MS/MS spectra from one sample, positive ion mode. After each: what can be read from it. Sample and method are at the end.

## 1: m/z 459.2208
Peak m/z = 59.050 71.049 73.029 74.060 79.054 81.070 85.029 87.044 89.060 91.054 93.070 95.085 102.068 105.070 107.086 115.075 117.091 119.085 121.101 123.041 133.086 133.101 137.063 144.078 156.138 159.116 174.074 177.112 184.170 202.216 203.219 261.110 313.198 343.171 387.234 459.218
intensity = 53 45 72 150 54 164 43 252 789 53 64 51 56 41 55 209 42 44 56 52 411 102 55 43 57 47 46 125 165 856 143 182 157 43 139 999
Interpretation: Fragments with one fitting formula: 159.116 C12H15+, 156.138 C9H18NO+, 121.101 C9H13+, 119.085 C9H11+, 115.075 C6H11O2+, 107.086 C8H11+, 95.085 C7H11+, 93.070 C7H9+, 91.054 C7H7+, 89.060 C4H9O2+, 87.044 C4H7O2+, 85.029 C4H5O2+, 81.070 C6H9+, 79.054 C6H7+, 74.060 C3H8NO+, 73.029 C3H5O2+, 71.049 C4H7O+, 59.050 C3H7O+. Possible markers: 89.060 (polyethylene glycol unit). No confident formula. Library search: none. Observed at 4.3 min.

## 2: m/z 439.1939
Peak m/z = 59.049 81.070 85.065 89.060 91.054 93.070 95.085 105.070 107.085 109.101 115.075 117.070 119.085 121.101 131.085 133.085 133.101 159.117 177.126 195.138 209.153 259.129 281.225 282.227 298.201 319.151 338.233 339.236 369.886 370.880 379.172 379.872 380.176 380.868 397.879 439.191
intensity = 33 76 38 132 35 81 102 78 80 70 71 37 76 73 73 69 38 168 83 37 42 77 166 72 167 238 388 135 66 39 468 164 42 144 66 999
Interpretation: Precursor loses C2H4O2 to 379.172, C6H12O6 to 259.129. Fragments with one fitting formula: 159.117 C12H15+, 131.085 C10H11+, 121.101 C9H13+, 119.085 C9H11+, 117.070 C9H9+, 109.101 C8H13+, 107.085 C8H11+, 105.070 C8H9+, 95.085 C7H11+, 93.070 C7H9+, 91.054 C7H7+, 89.060 C4H9O2+, 85.065 C5H9O+, 81.070 C6H9+, 59.049 C3H7O+. Possible markers: 89.060 (polyethylene glycol unit). No confident formula. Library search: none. Observed at 4.4 min.

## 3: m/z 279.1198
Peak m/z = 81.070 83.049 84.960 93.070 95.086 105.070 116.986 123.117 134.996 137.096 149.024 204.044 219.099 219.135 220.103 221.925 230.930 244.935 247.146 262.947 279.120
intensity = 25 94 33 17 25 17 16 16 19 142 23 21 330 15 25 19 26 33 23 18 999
label = [C6H9+] [C5H7O+] - [C7H9+] [C7H11+] [C8H9+] - [C9H15+] - [C9H13O+] [C8H5O3+] - [C11H16NaO3+ (loss of C2H4O2)] - - - - - - - [C13H20NaO5+ (precursor)]
Interpretation: Ion formula probably C13H20NaO5+. Estimated probability 0.59. Observed at 4.3 min.

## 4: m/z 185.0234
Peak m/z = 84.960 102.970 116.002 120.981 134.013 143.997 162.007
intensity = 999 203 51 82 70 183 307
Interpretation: Probably not a sample metabolite as such: calcium adduct ion, CaC5H9N2O3+. Estimated probability 0.93. Observed at 4.4 min.

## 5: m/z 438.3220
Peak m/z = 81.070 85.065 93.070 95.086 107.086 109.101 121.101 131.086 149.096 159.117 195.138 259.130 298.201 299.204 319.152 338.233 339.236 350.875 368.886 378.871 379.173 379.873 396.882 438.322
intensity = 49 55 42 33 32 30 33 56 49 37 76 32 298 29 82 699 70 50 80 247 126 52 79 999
label = [C6H9+] [C5H9O+] [C7H9+] [C7H11+] [C8H11+] [C8H13+] [C9H13+] [C10H11+] [C10H13O+] [C12H15+] [C12H19O2+] - [C16H28NO4+] - - [C19H32NO4+] - - - - - - - [C25H44NO5+ (precursor)]
Interpretation: Ion C25H44NO5+, likely [M+H]+ of C25H43NO5; structure open. A better scan would help confirm this. Estimated probability 0.71. Observed at 4.3 min.
Ranked candidates for C25H43NO5 [M+H]+: CC(CCC(N)C(=O)O)C1CCC2C3C(O)CC4CC(O)CCC4(C)C3CC(O)C12C (in silico) 8%; CC(CC(N)C(=O)O)C1CCC2C3C(CC(O)C12C)C1(C)CCC(O)CC1CC3(C)O (in silico) 4%; none of these 88%

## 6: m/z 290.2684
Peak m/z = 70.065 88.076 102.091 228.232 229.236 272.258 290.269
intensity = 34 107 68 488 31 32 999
label = [C4H8N+] [C4H10NO+] [C5H12NO+] [C14H30NO+ (loss of C2H6O2)] - [C16H34NO2+ (loss of H2O)] [C16H36NO3+ (precursor)]
Interpretation: [M+H]+ of C16H35NO3; probably 2-[decyl-[2-(2-hydroxyethoxy)ethyl]amino]ethanol, CCCCCCCCCCN(CCO)CCOCCO or a near isomer. Class: Organonitrogen compounds. Estimated probability 0.72. Observed at 4.4 min.
Ranked candidates for C16H35NO3 [M+H]+: 2-[decyl-[2-(2-hydroxyethoxy)ethyl]amino]ethanol, CCCCCCCCCCN(CCO)CCOCCO 72%; none of these 28%

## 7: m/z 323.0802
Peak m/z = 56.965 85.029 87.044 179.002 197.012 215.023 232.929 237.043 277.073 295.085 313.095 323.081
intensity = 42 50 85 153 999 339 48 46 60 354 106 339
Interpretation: Reads as metal adduct ion. Estimated probability 0.71. Observed at 4.3 min.

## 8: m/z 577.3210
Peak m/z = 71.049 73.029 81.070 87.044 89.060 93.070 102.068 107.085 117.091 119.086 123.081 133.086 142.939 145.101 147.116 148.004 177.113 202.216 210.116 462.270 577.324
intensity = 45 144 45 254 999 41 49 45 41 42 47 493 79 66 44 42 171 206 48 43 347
label = [C4H7O+] [C3H5O2+] [C6H9+] [C4H7O2+] [C4H9O2+] [C7H9+] - [C8H11+] [C6H13O2+] [C9H11+] [C8H11O+] - - [C11H13+] - - [C8H17O4+] - - - [C26H50NaO12+ (precursor)]
Interpretation: Ion C26H50NaO12+, likely [M+Na]+ of C26H50O12; structure open. This ion alone may not settle the call. Estimated probability 0.78. Observed at 4.4 min.

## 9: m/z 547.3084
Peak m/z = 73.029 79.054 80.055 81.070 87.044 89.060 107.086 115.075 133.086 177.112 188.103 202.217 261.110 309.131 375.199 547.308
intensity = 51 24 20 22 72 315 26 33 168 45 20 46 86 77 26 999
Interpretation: Fragments with one fitting formula: 115.075 C6H11O2+, 107.086 C8H11+, 89.060 C4H9O2+, 87.044 C4H7O2+, 81.070 C6H9+, 79.054 C6H7+, 73.029 C3H5O2+. Possible markers: 89.060 (polyethylene glycol unit). No confident formula. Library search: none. Observed at 4.3 min.

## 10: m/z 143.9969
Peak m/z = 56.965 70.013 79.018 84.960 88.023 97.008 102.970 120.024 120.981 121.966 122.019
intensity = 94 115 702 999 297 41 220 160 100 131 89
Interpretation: Reads as inorganic or metal-containing ion. A better scan would help confirm this. Estimated probability 0.78. Observed at 4.3 min.

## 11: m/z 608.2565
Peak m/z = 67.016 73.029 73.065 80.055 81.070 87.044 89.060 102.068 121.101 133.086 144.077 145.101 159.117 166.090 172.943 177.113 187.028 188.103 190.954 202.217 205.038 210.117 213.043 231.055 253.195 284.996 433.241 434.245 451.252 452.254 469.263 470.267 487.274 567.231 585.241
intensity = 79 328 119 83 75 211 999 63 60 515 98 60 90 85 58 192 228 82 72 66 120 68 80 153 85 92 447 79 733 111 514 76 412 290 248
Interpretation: Fragments with one fitting formula: 159.117 C12H15+, 145.101 C11H13+, 121.101 C9H13+, 89.060 C4H9O2+, 87.044 C4H7O2+, 81.070 C6H9+, 73.065 C4H9O+, 73.029 C3H5O2+. Possible markers: 89.060 (polyethylene glycol unit). No confident formula. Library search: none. Observed at 4.3 min.

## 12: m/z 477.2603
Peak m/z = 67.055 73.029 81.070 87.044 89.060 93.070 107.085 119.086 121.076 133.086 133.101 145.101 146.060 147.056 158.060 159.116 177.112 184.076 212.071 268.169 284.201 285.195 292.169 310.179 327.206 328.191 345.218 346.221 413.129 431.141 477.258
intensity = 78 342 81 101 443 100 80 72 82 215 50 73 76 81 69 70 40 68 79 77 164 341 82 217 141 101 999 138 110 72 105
label = [C5H7+] [C3H5O2+] [C6H9+] [C4H7O2+] - [C7H9+] [C8H11+] [C9H11+] [C7H9N2+] - - [C11H13+] [C9H8NO+] [C8H7N2O+] [C10H8NO+] [C12H15+] - [C12H10NO+] [C13H10NO2+] [C18H22NO+] [C19H26NO+] [C18H25N2O+] - [C17H26O5+•] [C20H27N2O2+] [C20H26NO3+] [C20H29N2O3+] - - - [C25H37N2O7+ (precursor)]
Interpretation: Ion C25H37N2O7+, likely [M+H]+ of C25H36N2O7; structure open. Estimated probability 0.80. Observed at 4.3 min.

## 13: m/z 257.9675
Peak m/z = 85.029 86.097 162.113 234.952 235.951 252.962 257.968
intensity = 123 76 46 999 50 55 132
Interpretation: No confident formula. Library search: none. Observed at 4.3 min.

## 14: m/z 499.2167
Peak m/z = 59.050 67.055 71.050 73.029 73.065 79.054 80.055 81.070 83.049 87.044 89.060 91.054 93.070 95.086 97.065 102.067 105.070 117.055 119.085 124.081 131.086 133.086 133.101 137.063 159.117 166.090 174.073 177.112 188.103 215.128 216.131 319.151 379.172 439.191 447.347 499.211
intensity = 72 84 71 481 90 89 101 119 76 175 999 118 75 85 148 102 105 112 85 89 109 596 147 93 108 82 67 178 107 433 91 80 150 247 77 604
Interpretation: Fragments with one fitting formula: 159.117 C12H15+, 131.086 C10H11+, 119.085 C9H11+, 117.055 C5H9O3+, 105.070 C8H9+, 97.065 C6H9O+, 95.086 C7H11+, 93.070 C7H9+, 91.054 C7H7+, 89.060 C4H9O2+, 87.044 C4H7O2+, 83.049 C5H7O+, 81.070 C6H9+, 79.054 C6H7+, 73.065 C4H9O+, 73.029 C3H5O2+, 71.050 C4H7O+, 67.055 C5H7+, 59.050 C3H7O+. Possible markers: 89.060 (polyethylene glycol unit). No confident formula. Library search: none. Observed at 4.4 min.

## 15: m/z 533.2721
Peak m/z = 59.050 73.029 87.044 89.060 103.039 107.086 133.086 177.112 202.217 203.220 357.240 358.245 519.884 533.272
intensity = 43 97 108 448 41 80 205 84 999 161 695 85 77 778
label = [C3H7O+] [C3H5O2+] [C4H7O2+] [C4H9O2+] [C4H7O3+] [C8H11+] - [C8H17O4+] - - [C21H34NaO3+] - - [C27H42NaO9+ (precursor)]
Interpretation: Ion formula probably C27H42NaO9+. Estimated probability 0.82. Observed at 4.4 min.

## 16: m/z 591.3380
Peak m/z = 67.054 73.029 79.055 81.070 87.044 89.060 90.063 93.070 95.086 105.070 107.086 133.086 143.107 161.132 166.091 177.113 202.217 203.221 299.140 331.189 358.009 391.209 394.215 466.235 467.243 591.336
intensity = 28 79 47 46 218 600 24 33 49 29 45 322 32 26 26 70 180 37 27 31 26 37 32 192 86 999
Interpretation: Fragments with one fitting formula: 143.107 C8H15O2+, 107.086 C8H11+, 95.086 C7H11+, 93.070 C7H9+, 89.060 C4H9O2+, 87.044 C4H7O2+, 81.070 C6H9+, 79.055 C6H7+, 73.029 C3H5O2+. Possible markers: 89.060 (polyethylene glycol unit). No confident formula. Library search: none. Observed at 4.4 min.

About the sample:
Organism: Homo sapiens
Instrument: Q Exactive
Study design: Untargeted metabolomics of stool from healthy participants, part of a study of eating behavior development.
Run details: extract: ethanol-water (9:1); clinical group: healthy; method: C18 RP-UHPLC, Q Exactive, positive mode; material: stool
Study: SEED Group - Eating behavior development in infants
